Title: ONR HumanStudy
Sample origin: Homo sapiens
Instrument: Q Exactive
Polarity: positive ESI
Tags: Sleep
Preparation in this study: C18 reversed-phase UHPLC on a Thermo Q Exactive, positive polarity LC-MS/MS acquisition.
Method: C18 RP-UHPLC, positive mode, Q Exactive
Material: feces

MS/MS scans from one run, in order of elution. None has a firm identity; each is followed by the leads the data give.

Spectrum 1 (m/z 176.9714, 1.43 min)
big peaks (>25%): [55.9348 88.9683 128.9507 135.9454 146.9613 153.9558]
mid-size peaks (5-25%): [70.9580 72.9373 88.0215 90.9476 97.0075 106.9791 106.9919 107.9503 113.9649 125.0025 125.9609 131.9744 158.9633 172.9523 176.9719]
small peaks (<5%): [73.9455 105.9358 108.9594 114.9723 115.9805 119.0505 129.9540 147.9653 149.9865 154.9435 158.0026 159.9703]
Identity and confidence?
Likely inorganic or metal-containing ion. Confidence 0.80.

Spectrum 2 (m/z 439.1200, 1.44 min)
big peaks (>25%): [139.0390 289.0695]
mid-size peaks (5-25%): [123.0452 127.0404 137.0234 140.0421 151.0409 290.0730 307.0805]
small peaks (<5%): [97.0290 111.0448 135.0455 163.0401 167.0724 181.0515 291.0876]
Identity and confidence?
No annotation.

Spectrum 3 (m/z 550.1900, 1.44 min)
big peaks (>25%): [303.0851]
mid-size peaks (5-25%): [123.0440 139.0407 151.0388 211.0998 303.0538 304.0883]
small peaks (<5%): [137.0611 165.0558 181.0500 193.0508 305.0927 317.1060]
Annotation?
Candidate ion formulas, none certain: C26H32NO12+ (95% of fragment height).

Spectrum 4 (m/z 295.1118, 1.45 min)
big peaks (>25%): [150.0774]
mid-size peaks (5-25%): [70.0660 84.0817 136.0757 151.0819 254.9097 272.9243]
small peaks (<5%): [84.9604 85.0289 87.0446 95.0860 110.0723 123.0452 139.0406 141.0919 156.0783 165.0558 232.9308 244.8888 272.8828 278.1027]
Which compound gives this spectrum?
Candidate ion formulas, none certain: C14H19N2O3S+ (67% of fragment height). Small ions: 84.0817 C5H10N+, 70.0660 C4H8N+.

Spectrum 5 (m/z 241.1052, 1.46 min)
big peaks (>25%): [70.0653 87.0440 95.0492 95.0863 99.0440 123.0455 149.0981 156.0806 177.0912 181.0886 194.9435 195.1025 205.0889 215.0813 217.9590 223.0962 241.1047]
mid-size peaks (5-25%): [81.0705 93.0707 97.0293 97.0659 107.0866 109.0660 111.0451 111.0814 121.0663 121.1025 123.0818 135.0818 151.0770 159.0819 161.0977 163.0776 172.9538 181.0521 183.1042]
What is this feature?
Losses from the precursor: H2O to 223.0962. Small ions: 111.0814 C7H11O+, 97.0659 C6H9O+, 95.0863 C7H11+, 87.0440 C4H7O2+, 81.0705 C6H9+, 70.0653 C4H8N+.

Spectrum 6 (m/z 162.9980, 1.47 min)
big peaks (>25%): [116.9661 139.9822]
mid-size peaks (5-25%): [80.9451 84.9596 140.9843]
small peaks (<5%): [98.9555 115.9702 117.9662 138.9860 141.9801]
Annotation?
Likely inorganic or metal-containing ion. Confidence 0.80.

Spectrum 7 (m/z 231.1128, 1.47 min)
big peaks (>25%): [158.0963 [C11H12N+ (loss of C2H3NO2)] 179.1066 188.0708 [C11H10NO2+ (loss of C2H5N)] 214.0864 [C13H12NO2+ (loss of NH3)]]
mid-size peaks (5-25%): [74.0244 [C2H4NO2+] 95.0853 [C7H11+] 107.0491 [C7H7O+] 109.0659 [C7H9O+] 111.0452 [C6H7O2+] 125.0609 [C7H9O2+] 130.0653 [C9H8N+ indolylmethyl (quinolinium)] 135.0803 [C9H11O+ (loss of C4H4N2O)] 144.0811 [C10H10N+ (loss of C3H5NO2)] 146.0604 [C9H8NO+ (loss of C4H7NO)] 153.0929 154.0671 155.0718 159.1003 161.0959 [C11H13O+ (loss of C2H2N2O)] 168.0808 [C12H10N+ (loss of CH5NO2)] 169.0886 171.0652 195.1020 197.1175 215.0897 231.1163]
small peaks (<5%): [71.0499 [C4H7O+] 81.0705 85.0657 [C5H9O+] 93.0708 [C7H9+] 101.0243 107.0867 129.0561 151.1133 153.0566 177.0934]
Identity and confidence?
Likely Tetrahydroharman-3-carboxylic acid, CC1NC(C(=O)O)Cc2c1[nH]c1ccccc21 (C13H14N2O2, [M+H]+). Confidence 0.81.
Possible structures for C13H14N2O2 [M+H]+ (probability): Tetrahydroharman-3-carboxylic acid, CC1NC(C(=O)O)Cc2c1[nH]c1ccccc21 81%; none of these 19%

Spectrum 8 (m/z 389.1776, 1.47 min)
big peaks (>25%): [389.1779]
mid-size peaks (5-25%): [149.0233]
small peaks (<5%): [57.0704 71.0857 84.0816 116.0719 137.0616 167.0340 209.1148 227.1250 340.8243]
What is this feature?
Losses from the precursor: C6H10O5 to 227.1250, C6H12O6 to 209.1148. Small ions: 116.0719 C5H10NO2+, 84.0816 C5H10N+, 71.0857 C5H11+, 57.0704 C4H9+.

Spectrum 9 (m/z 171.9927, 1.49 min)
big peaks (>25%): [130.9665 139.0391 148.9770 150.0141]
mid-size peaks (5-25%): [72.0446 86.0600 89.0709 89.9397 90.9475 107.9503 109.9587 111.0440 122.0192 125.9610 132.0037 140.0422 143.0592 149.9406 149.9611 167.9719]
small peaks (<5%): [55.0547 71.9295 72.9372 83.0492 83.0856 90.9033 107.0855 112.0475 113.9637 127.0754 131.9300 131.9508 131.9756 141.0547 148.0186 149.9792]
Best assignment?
Likely inorganic or metal-containing ion. A better scan would help confirm this. Confidence 0.78.

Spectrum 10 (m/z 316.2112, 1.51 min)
big peaks (>25%): [102.0913 [C5H12NO+] 316.2111 [precursor]]
mid-size peaks (5-25%): [81.0699 [C6H9+] 84.0807 [C5H10N+] 87.0440 [C4H7O2+] 99.0439 [C5H7O2+] 103.0945 123.1168 [C9H15+] 128.1072 [C7H14NO+] 165.0541 [C9H9O3+] 203.0818 283.1183]
small peaks (<5%): [62.0608 70.0659 86.0972 109.0657 115.0402 [C5H7O3+] 116.0717 151.0774 157.0771 232.1002 263.0958 265.1103 294.9973]
Which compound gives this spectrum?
Likely formula C16H29NO5 ([M+H]+, ion C16H30NO5+). Confidence 0.87.
Possible structures for C16H29NO5 [M+H]+ (probability): COC(=O)CCC(=O)OCCN1C(C)(C)CC(O)CC1(C)C 11%; CC1(C)CC(OC(=O)CCCC(=O)O)CC(C)(C)N1CCO (in silico) 3%; COC(=O)CCC(=O)OC1CC(C)(C)N(CCO)C(C)(C)C1 (in silico) 3%; none of these 83%

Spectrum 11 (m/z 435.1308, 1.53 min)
big peaks (>25%): [177.0909 [C11H13O2+] 303.0852 [C16H15O6+]]
mid-size peaks (5-25%): [89.0596 [C4H9O2+] 97.0284 [C5H5O2+] 115.0394 [C5H7O3+] 123.0452 [C7H7O2+] 127.0394 [C6H7O3+] 137.0615 139.0409 151.0391 [C8H7O3+] 181.0522 221.1168 [C13H17O3+] 435.1326 [precursor]]
small peaks (<5%): [70.0658 84.0816 85.0288 [C4H5O2+] 86.0971 87.0446 107.0502 109.0290 [C6H5O2+] 116.0713 147.0449 153.0562 155.0361 163.0408 167.0721 177.0570 178.0956 185.0826 193.0527 207.0676 217.0892 249.0777 298.3048 304.0925 369.1201]
Annotation?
Likely formula C21H22O10 ([M+H]+, ion C21H23O10+). Confidence 0.78.

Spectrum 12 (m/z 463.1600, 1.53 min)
big peaks (>25%): [85.0284 [C4H5O2+] 103.0389 [C4H7O3+] 127.0390 [C6H7O3+] 145.0496 [C6H9O4+] 205.0471 [C9H10NaO4+] 463.1572 [precursor]]
mid-size peaks (5-25%): [97.0283 [C5H5O2+] 99.0441 [C5H7O2+] 109.0283 [C6H5O2+] 163.0599 [C6H11O5+] 169.0518 206.0508 207.0656 [C11H11O4+] 231.0682 247.0848 249.0752 266.0756 267.0875 [C13H15O6+]]
small peaks (<5%): [69.0342 84.0814 116.0712 137.0610 139.0407 167.0726 177.0553 187.0620 271.0838 447.3510]
Annotation?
Likely formula C21H28O10 ([M+Na]+, ion C21H28NaO10+). A better scan would help confirm this. Confidence 0.80.
Possible structures for C21H28O10 [M+Na]+ (probability): COc1cc(C(O)C(CO)Oc2c(OC)cc(C(O)C(O)CO)cc2OC)ccc1O 15%; none of these 85%

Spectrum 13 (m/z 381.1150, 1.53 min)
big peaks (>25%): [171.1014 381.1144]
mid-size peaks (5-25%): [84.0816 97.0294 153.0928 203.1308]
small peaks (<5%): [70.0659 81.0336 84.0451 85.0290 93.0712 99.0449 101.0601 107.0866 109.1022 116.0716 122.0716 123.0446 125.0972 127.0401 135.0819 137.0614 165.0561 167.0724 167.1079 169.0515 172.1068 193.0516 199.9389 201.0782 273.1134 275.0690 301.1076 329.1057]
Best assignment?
Small ions: 116.0716 C5H10NO2+, 107.0866 C8H11+, 97.0294 C5H5O2+, 85.0290 C4H5O2+, 84.0816 C5H10N+, 70.0659 C4H8N+.

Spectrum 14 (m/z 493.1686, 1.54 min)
big peaks (>25%): [205.0471 [C9H10NaO4+] 208.0967 493.1680 [precursor]]
mid-size peaks (5-25%): [70.0658 123.0453 [C7H7O2+] 191.0729 206.0535 209.1009 266.0799 360.1438]
small peaks (<5%): [73.0292 84.0814 85.0291 89.9608 109.9000 115.0397 116.0718 127.0398 137.0612 139.0402 181.0513 192.0236 292.0467 315.6571 348.9369 361.1531 447.9689]
Which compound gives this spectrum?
Likely formula C22H30O11 ([M+Na]+, ion C22H30NaO11+). A better scan would help confirm this. Confidence 0.91.
Possible structures for C22H30O11 [M+Na]+ (probability): COc1cc(C(O)C(CO)Oc2c(OC)cc(C(O)C(O)CO)cc2OC)cc(OC)c1O (in silico) 16%; none of these 84%

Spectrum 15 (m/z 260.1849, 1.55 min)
big peaks (>25%): [188.0707 201.1122 [C10H17O4+ (loss of C3H9N)] 260.1851 [precursor]]
mid-size peaks (5-25%): [83.0855 [C6H11+] 98.9754 111.0805 [C7H11O+] 116.9858 123.0807 [C8H11O+] 137.0598 [C8H9O2+] 139.0755 [C8H11O2+] 145.0761 158.9964 170.0600 177.0073 183.1041 189.0744 202.1156 225.1122]
small peaks (<5%): [95.0500 [C6H7O+] 95.0862 97.0292 99.0450 [C5H7O2+] 109.0660 [C7H9O+] 134.9968 151.0770 157.0876 167.0725 169.0880 172.9548 178.0412 179.1093 181.0518 207.1046 209.1203 227.1311 237.9116]
Annotation?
Ion formula probably C13H26NO4+. The call may need more than this one scan. Confidence 0.55.

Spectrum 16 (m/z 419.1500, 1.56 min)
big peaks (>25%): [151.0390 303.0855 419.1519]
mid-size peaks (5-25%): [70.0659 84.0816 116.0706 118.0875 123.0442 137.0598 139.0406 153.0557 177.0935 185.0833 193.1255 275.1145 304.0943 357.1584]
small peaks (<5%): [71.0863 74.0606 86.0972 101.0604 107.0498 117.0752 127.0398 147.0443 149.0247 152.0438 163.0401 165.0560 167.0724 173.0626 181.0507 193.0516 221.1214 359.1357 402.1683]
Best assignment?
Small ions: 118.0875 C5H12NO2+, 116.0706 C5H10NO2+, 86.0972 C5H12N+, 84.0816 C5H10N+, 70.0659 C4H8N+.
